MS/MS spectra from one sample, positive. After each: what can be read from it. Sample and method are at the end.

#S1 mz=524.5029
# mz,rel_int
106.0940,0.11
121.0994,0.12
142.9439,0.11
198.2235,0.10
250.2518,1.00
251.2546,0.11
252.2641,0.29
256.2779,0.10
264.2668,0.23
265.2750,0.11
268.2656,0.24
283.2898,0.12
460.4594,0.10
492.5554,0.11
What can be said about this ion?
Tentatively the lipid Cer 33:1;O2 (C33H65NO3, [M+H]+). RT = 10.5 min

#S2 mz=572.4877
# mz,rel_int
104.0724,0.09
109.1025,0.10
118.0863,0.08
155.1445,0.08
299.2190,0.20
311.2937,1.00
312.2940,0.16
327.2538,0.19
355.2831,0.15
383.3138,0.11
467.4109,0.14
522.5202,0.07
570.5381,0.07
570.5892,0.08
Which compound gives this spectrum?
Ion formula probably C33H66NO6+. RT = 11.2 min.
Assigned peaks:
467.4109 C29H55O4+
383.3138 C23H43O4+
355.2831 C21H39O4+
327.2538 C19H35O4+
311.2937 C20H39O2+

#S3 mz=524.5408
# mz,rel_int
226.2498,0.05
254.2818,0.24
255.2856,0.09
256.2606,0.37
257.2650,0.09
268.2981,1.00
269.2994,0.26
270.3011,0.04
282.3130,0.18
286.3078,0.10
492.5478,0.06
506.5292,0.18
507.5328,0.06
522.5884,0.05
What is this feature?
Ion formula probably C34H70NO2+. RT = 12.1 min

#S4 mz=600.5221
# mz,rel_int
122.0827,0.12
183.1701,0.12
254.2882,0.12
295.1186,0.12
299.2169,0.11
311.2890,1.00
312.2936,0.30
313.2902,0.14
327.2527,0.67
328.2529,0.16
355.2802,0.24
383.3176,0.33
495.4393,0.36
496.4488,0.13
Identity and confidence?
Ion formula probably C35H70NO6+. Much of the strong signal is not assigned to this ion. RT = 12.1 min

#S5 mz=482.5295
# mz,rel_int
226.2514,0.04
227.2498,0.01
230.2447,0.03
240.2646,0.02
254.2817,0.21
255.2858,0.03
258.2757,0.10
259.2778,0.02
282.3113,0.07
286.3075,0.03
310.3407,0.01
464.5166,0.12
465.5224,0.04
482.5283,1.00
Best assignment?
Ion C32H68NO+, likely [M+H]+ of C32H67NO; structure open. RT = 12.2 min

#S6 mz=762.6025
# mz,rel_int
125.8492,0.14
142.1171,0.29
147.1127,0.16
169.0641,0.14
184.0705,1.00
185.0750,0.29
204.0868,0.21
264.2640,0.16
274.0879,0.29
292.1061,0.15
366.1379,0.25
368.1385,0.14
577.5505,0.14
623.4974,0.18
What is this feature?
Ion formula probably C42H85NO8P+. RT = 13.4 min

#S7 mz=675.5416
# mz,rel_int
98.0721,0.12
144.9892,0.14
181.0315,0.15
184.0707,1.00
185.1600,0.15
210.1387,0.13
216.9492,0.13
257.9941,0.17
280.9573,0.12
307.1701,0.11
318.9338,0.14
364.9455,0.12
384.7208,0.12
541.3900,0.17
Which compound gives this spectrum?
Ion formula probably C37H76N2O6P+. Much of the strong signal is not assigned to this ion. RT = 13.5 min

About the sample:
Organism or sample type: Homo sapiens
Acquired on: maXis
Preparation in this study: Sputum metabolites extracted with ethyl acetate and methanol; LC-MS/MS on a maXis qTOF; molecular networking in GNPS.
Sample metadata: clinical group: cystic fibrosis; material: sputum
Data set: Rapid Response CF94
Keywords: Cystic Fibrosis
Accession: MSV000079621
